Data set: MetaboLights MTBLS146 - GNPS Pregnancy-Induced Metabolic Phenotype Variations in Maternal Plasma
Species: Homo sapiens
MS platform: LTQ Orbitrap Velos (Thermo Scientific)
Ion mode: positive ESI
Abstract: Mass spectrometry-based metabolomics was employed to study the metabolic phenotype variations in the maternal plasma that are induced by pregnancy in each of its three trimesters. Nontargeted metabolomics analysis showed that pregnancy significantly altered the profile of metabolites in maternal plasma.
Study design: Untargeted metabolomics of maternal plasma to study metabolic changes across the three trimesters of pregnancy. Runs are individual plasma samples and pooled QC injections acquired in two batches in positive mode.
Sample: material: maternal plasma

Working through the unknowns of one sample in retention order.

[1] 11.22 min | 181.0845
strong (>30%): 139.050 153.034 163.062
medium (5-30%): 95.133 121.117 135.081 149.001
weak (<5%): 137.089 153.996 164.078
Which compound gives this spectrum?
Tentative composition C10H13O3+. A better scan would help confirm this. Much of the strong signal is not assigned to this ion.

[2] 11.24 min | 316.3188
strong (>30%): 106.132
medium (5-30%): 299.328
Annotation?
Tentative composition C19H42NO2+. A better scan would help confirm this. Much of the strong signal is not assigned to this ion.

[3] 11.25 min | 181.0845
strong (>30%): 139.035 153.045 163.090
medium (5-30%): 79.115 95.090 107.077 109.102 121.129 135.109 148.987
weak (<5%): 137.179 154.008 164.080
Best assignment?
Tentative composition C10H13O3+. A better scan would help confirm this. Much of the strong signal is not assigned to this ion.

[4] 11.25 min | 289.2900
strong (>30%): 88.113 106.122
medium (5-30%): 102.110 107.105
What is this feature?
Tentative composition C17H38NO2+. The selected precursor is its M+1 isotope peak.

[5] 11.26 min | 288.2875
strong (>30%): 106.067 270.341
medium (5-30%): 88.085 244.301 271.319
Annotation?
Tentative composition C17H38NO2+. A better scan would help confirm this. Much of the strong signal is not assigned to this ion.

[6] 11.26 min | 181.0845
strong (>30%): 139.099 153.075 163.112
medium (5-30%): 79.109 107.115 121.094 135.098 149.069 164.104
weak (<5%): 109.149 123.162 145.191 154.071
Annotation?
Tentative composition C10H13O3+. A better scan would help confirm this. Much of the strong signal is not assigned to this ion.

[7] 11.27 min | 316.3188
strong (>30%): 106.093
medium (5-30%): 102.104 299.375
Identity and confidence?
Tentative composition C19H42NO2+. A better scan would help confirm this. Much of the strong signal is not assigned to this ion.

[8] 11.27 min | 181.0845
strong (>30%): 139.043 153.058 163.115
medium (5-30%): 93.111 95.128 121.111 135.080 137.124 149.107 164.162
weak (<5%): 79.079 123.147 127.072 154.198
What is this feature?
Tentative composition C10H13O3+. A better scan would help confirm this. Much of the strong signal is not assigned to this ion.
